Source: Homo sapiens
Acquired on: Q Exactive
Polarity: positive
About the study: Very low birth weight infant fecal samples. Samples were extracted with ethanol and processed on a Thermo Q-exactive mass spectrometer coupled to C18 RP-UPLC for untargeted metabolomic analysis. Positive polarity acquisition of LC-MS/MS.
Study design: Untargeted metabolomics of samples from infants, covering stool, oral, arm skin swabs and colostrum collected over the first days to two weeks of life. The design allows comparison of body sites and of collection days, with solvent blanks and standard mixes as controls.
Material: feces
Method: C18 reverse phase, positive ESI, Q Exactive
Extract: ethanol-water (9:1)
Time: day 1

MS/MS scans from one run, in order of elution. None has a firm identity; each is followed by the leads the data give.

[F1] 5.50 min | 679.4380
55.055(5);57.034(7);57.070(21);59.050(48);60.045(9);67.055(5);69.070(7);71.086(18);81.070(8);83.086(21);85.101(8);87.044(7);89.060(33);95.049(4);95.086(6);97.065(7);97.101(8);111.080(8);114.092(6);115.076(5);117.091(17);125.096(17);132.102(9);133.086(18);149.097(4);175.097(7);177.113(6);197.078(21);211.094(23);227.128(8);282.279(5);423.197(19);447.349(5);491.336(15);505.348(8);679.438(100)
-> Tentative composition C36H64NaO10+.
Fragment ions: 55.055: C4H7+; 57.034: C3H5O+; 57.070: C4H9+; 59.050: C3H7O+; 67.055: C5H7+; 69.070: C5H9+; 71.086: C5H11+; 81.070: C6H9+; 83.086: C6H11+; 85.101: C6H13+; 87.044: C4H7O2+; 95.049: C6H7O+; 95.086: C7H11+; 97.065: C6H9O+; 97.101: C7H13+; 111.080: C7H11O+; 115.076: C6H11O2+; 117.091: C6H13O2+; 125.096: C8H13O+; 149.097: C10H13O+; 175.097: C8H15O4+; 197.078: C8H14NaO4+; 211.094: C9H16NaO4+; 227.128: C12H19O4+; 423.197: C20H32NaO8+; 447.349: C28H47O4+; 505.348: C28H50NaO6+; 679.438: C36H64NaO10+ precursor

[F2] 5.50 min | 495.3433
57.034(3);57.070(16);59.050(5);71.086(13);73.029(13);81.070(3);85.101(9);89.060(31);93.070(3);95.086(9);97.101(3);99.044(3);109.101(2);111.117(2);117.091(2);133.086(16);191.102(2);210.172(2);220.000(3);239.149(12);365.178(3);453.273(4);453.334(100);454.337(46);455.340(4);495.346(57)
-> Ion C30H48NaO4+, likely [M+Na]+ of C30H48O4; structure open.
Fragment ions: 57.070: C4H9+; 59.050: C3H7O+; 71.086: C5H11+; 73.029: C3H5O2+; 85.101: C6H13+; 95.086: C7H11+; 453.334: C28H46NaO3+ loss of C2H2O; 495.346: C30H48NaO4+ precursor
Ranked candidates for C30H48O4 [M+Na]+: CC(=O)Oc1cccc(CC=C(C)CCCC(C)CCCC(C)CCCC(C)C)c1OC(C)=O 8%; CC(=O)Oc1ccc(CC=C(C)CCCC(C)CCCC(C)CCCC(C)C)cc1OC(C)=O 6%; CC(=O)Oc1ccc(OC(C)=O)c(CC=C(C)CCCC(C)CCCC(C)CCCC(C)C)c1 5%; not listed 81%

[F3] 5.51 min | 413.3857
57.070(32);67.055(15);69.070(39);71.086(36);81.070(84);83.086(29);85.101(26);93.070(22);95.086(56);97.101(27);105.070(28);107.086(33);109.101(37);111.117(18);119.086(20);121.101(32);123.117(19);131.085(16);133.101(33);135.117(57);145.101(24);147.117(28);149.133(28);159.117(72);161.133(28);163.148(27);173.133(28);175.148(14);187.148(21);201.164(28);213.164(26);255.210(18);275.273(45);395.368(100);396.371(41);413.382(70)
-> Small ions: 173.133 C13H17+, 163.148 C12H19+, 161.133 C12H17+, 159.117 C12H15+, 149.133 C11H17+, 147.117 C11H15+, 145.101 C11H13+, 135.117 C10H15+, 133.101 C10H13+, 131.085 C10H11+, 123.117 C9H15+, 121.101 C9H13+, 119.086 C9H11+, 111.117 C8H15+, 109.101 C8H13+, 107.086 C8H11+, 105.070 C8H9+, 97.101 C7H13+, 95.086 C7H11+, 93.070 C7H9+, 85.101 C6H13+, 83.086 C6H11+, 81.070 C6H9+, 71.086 C5H11+, 69.070 C5H9+, 67.055 C5H7+, 57.070 C4H9+.

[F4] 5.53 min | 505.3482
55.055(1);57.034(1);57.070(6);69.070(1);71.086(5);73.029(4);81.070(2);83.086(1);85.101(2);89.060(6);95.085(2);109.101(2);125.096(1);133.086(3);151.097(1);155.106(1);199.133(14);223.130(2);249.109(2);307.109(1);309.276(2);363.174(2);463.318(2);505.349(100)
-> Ion C28H50NaO6+, likely [M+Na]+ of C28H50O6; structure open. Another ion of the same compound would help confirm this.
Fragment ions: 55.055: C4H7+; 57.034: C3H5O+; 57.070: C4H9+; 69.070: C5H9+; 71.086: C5H11+; 73.029: C3H5O2+; 81.070: C6H9+; 83.086: C6H11+; 85.101: C6H13+; 95.085: C7H11+; 109.101: C8H13+; 125.096: C8H13O+; 151.097: C6H15O4+; 155.106: C9H15O2+; 199.133: C11H19O3+; 223.130: C11H20NaO3+; 249.109: C12H18NaO4+; 309.276: C18H38NaO2+; 505.349: C28H50NaO6+ precursor

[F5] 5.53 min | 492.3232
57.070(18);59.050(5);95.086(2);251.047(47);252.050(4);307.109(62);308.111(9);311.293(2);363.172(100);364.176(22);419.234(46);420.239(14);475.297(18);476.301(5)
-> Tentatively bis(2,4-ditert-butylphenyl) hydrogen phosphate, CC(C)(C)c1ccc(OP(=O)(O)Oc2ccc(C(C)(C)C)cc2C(C)(C)C)c(C(C)(C)C)c1 (C28H43O4P, [M+NH4]+). Class: Organic phosphoric acids and derivatives.
Fragment ions: 57.070: C4H9+; 59.050: C3H7O+; 251.047: C12H12O4P+; 307.109: C16H20O4P+; 363.172: C20H28O4P+; 419.234: C24H36O4P+ loss of C4H11N; 475.297: C28H44O4P+ loss of NH3
Ranked candidates for C28H43O4P [M+NH4]+: bis(2,4-ditert-butylphenyl) hydrogen phosphate, CC(C)(C)c1ccc(OP(=O)(O)Oc2ccc(C(C)(C)C)cc2C(C)(C)C)c(C(C)(C)C)c1 64%; bis(2,6-ditert-butylphenyl) hydrogen phosphate, CC(C)(C)c1cccc(C(C)(C)C)c1OP(=O)(O)Oc1c(C(C)(C)C)cccc1C(C)(C)C 4%; bis(3,5-ditert-butylphenyl) hydrogen phosphate, CC(C)(C)c1cc(OP(=O)(O)Oc2cc(C(C)(C)C)cc(C(C)(C)C)c2)cc(C(C)(C)C)c1 3%; not listed 29%

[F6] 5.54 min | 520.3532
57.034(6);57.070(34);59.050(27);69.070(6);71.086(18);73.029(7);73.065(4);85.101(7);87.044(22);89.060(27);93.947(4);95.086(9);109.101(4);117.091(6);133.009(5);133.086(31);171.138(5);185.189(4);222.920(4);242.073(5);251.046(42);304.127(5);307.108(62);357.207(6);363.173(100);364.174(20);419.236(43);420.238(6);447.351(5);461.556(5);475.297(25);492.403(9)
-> Tentatively bis(2,4-ditert-butylphenyl) ethyl phosphate, CCOP(=O)(Oc1ccc(C(C)(C)C)cc1C(C)(C)C)Oc1ccc(C(C)(C)C)cc1C(C)(C)C (C30H47O4P, [M+NH4]+).
Fragment ions: 57.034: C3H5O+; 57.070: C4H9+; 59.050: C3H7O+; 69.070: C5H9+; 71.086: C5H11+; 73.065: C4H9O+; 85.101: C6H13+; 95.086: C7H11+; 109.101: C8H13+; 251.046: C12H12O4P+; 307.108: C16H20O4P+; 363.173: C20H28O4P+; 419.236: C24H36O4P+; 475.297: C28H44O4P+ loss of C2H7N
Ranked candidates for C30H47O4P [M+NH4]+: bis(2,4-ditert-butylphenyl) ethyl phosphate, CCOP(=O)(Oc1ccc(C(C)(C)C)cc1C(C)(C)C)Oc1ccc(C(C)(C)C)cc1C(C)(C)C 51%; not listed 49%

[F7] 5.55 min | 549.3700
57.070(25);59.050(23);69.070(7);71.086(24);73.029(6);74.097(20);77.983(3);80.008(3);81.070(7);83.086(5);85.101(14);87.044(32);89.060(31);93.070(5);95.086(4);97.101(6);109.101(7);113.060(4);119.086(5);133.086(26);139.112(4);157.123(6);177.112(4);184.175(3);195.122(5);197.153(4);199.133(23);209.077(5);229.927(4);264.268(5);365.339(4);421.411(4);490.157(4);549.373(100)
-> Small ions: 157.123 C9H17O2+, 139.112 C9H15O+, 119.086 C9H11+, 109.101 C8H13+, 97.101 C7H13+, 95.086 C7H11+, 93.070 C7H9+, 89.060 C4H9O2+, 87.044 C4H7O2+, 85.101 C6H13+, 83.086 C6H11+, 81.070 C6H9+, 74.097 C4H12N+, 73.029 C3H5O2+, 71.086 C5H11+, 69.070 C5H9+, 59.050 C3H7O+, 57.070 C4H9+. Possible markers: 89.060 (polyethylene glycol unit).

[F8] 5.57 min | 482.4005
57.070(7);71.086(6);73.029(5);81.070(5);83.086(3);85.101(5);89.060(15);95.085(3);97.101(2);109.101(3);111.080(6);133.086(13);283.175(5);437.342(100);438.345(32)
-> Mass differences fit C2H7N to 437.342. Small ions: 89.060 C4H9O2+, 85.101 C6H13+, 71.086 C5H11+, 57.070 C4H9+.

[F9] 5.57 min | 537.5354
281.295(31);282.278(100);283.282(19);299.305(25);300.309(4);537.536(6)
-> Tentatively N-[2-(hexadecanoylamino)ethyl]hexadecanamide, CCCCCCCCCCCCCCCC(=O)NCCNC(=O)CCCCCCCCCCCCCCC or a related isomer (C34H68N2O2, [M+H]+). Class: Fatty Acyls.
Fragment ions: 281.295: C18H37N2+; 282.278: C18H36NO+; 299.305: C18H39N2O+; 537.536: C34H69N2O2+ precursor
Ranked candidates for C34H68N2O2 [M+H]+: N-[2-(hexadecanoylamino)ethyl]hexadecanamide, CCCCCCCCCCCCCCCC(=O)NCCNC(=O)CCCCCCCCCCCCCCC 68%; not listed 32%

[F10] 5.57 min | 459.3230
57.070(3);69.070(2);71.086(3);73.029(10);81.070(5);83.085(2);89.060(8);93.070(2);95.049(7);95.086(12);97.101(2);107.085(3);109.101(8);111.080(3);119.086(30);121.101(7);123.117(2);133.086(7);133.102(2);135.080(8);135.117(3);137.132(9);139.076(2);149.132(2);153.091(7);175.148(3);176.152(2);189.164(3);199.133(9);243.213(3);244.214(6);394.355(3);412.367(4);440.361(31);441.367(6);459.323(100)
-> Small ions: 149.132 C11H17+, 137.132 C10H17+, 135.117 C10H15+, 133.102 C10H13+, 123.117 C9H15+, 121.101 C9H13+, 119.086 C9H11+, 109.101 C8H13+, 107.085 C8H11+, 97.101 C7H13+, 95.086 C7H11+, 93.070 C7H9+, 89.060 C4H9O2+, 83.085 C6H11+, 81.070 C6H9+, 73.029 C3H5O2+, 71.086 C5H11+, 69.070 C5H9+, 57.070 C4H9+. Possible markers: 89.060 (polyethylene glycol unit).

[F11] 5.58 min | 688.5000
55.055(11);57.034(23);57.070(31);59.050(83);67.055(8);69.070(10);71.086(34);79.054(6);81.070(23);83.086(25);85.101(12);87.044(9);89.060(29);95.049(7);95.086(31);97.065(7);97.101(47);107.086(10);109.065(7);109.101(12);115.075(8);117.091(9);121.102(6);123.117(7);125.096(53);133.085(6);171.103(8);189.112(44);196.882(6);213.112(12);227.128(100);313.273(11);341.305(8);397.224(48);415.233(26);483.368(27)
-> Tentative composition C37H70NO10+.
Fragment ions: 55.055: C4H7+; 57.034: C3H5O+; 57.070: C4H9+; 59.050: C3H7O+; 67.055: C5H7+; 69.070: C5H9+; 71.086: C5H11+; 79.054: C6H7+; 81.070: C6H9+; 83.086: C6H11+; 85.101: C6H13+; 87.044: C4H7O2+; 95.049: C6H7O+; 95.086: C7H11+; 97.065: C6H9O+; 97.101: C7H13+; 107.086: C8H11+; 109.065: C7H9O+; 109.101: C8H13+; 115.075: C6H11O2+; 117.091: C6H13O2+; 121.102: C9H13+; 123.117: C9H15+; 125.096: C8H13O+; 171.103: C9H15O3+; 189.112: C9H17O4+; 213.112: C11H17O4+; 227.128: C12H19O4+; 313.273: C19H37O3+; 341.305: C21H41O3+; 415.233: C21H35O8+; 483.368: C28H51O6+

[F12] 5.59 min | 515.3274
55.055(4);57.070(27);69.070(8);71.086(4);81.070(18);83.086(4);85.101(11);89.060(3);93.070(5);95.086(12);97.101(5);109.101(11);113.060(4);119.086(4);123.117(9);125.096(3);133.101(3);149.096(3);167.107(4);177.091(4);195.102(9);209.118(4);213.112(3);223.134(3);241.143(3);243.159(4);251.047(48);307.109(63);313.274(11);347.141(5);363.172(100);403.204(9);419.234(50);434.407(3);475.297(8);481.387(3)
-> Tentative composition C31H48O4P+.
Fragment ions: 55.055: C4H7+; 57.070: C4H9+; 69.070: C5H9+; 71.086: C5H11+; 81.070: C6H9+; 83.086: C6H11+; 85.101: C6H13+; 93.070: C7H9+; 95.086: C7H11+; 97.101: C7H13+; 109.101: C8H13+; 123.117: C9H15+; 251.047: C12H12O4P+; 307.109: C16H20O4P+; 347.141: C19H24O4P+; 363.172: C20H28O4P+; 403.204: C23H32O4P+; 419.234: C24H36O4P+ loss of C7H12; 475.297: C28H44O4P+ loss of C3H4
Ranked candidates for C31H47O4P [M+H]+: C=C(C)OP(=O)(Oc1ccc(C(C)(C)C)cc1C(C)(C)C)Oc1ccc(C(C)(C)C)cc1C(C)(C)C (in silico) 13%; not listed 87%

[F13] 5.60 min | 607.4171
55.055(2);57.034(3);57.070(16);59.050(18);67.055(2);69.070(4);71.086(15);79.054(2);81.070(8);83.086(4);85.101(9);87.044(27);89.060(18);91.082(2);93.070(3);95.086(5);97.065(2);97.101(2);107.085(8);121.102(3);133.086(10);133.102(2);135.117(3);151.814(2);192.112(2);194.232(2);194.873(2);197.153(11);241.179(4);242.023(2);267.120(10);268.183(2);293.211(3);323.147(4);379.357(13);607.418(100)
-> Tentative composition C33H60NaO8+. Another ion of the same compound would help confirm this.
Fragment ions: 55.055: C4H7+; 57.034: C3H5O+; 57.070: C4H9+; 59.050: C3H7O+; 67.055: C5H7+; 69.070: C5H9+; 71.086: C5H11+; 79.054: C6H7+; 81.070: C6H9+; 83.086: C6H11+; 85.101: C6H13+; 87.044: C4H7O2+; 93.070: C7H9+; 95.086: C7H11+; 97.065: C6H9O+; 97.101: C7H13+; 107.085: C8H11+; 121.102: C9H13+; 133.102: C10H13+; 135.117: C10H15+; 197.153: C12H21O2+; 267.120: C12H20NaO5+; 293.211: C18H29O3+; 607.418: C33H60NaO8+ precursor

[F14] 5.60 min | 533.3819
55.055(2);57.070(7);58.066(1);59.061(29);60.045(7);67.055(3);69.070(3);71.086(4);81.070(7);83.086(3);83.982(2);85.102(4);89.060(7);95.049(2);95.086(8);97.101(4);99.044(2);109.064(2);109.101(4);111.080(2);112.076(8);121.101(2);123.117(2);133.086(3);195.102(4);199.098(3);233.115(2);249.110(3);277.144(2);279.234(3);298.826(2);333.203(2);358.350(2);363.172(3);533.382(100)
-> Tentative composition C30H54NaO6+.
Fragment ions: 55.055: C4H7+; 57.070: C4H9+; 67.055: C5H7+; 69.070: C5H9+; 71.086: C5H11+; 81.070: C6H9+; 83.086: C6H11+; 85.102: C6H13+; 95.049: C6H7O+; 95.086: C7H11+; 97.101: C7H13+; 99.044: C5H7O2+; 109.064: C7H9O+; 109.101: C8H13+; 111.080: C7H11O+; 121.101: C9H13+; 123.117: C9H15+; 195.102: C11H15O3+; 199.098: C10H15O4+; 233.115: C12H18NaO3+; 249.110: C12H18NaO4+; 277.144: C16H21O4+; 279.234: C18H31O2+; 333.203: C18H30NaO4+; 533.382: C30H54NaO6+ precursor

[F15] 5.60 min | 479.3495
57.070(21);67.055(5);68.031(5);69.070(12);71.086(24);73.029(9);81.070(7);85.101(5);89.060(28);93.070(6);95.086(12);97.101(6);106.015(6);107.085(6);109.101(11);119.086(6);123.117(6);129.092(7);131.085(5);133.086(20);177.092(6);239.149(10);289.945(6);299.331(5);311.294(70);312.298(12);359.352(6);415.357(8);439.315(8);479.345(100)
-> Small ions: 131.085 C10H11+, 129.092 C7H13O2+, 123.117 C9H15+, 119.086 C9H11+, 109.101 C8H13+, 107.085 C8H11+, 97.101 C7H13+, 95.086 C7H11+, 93.070 C7H9+, 89.060 C4H9O2+, 85.101 C6H13+, 81.070 C6H9+, 73.029 C3H5O2+, 71.086 C5H11+, 69.070 C5H9+, 67.055 C5H7+, 57.070 C4H9+. Possible markers: 89.060 (polyethylene glycol unit).

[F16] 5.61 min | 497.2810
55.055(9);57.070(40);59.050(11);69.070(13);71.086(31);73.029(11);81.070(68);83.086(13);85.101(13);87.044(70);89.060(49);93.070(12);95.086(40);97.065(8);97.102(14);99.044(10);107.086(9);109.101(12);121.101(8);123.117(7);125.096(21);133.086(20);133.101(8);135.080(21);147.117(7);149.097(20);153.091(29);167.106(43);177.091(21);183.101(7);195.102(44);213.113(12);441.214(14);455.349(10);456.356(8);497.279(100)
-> Tentative composition C28H43NaO4P+. Another ion of the same compound would help confirm this.
Fragment ions: 55.055: C4H7+; 57.070: C4H9+; 59.050: C3H7O+; 69.070: C5H9+; 71.086: C5H11+; 81.070: C6H9+; 83.086: C6H11+; 85.101: C6H13+; 93.070: C7H9+; 95.086: C7H11+; 97.065: C6H9O+; 97.102: C7H13+; 107.086: C8H11+; 109.101: C8H13+; 121.101: C9H13+; 123.117: C9H15+; 125.096: C8H13O+; 133.101: C10H13+; 135.080: C9H11O+; 147.117: C11H15+; 149.097: C10H13O+; 441.214: C24H35NaO4P+ loss of C4H8; 497.279: C28H43NaO4P+ precursor
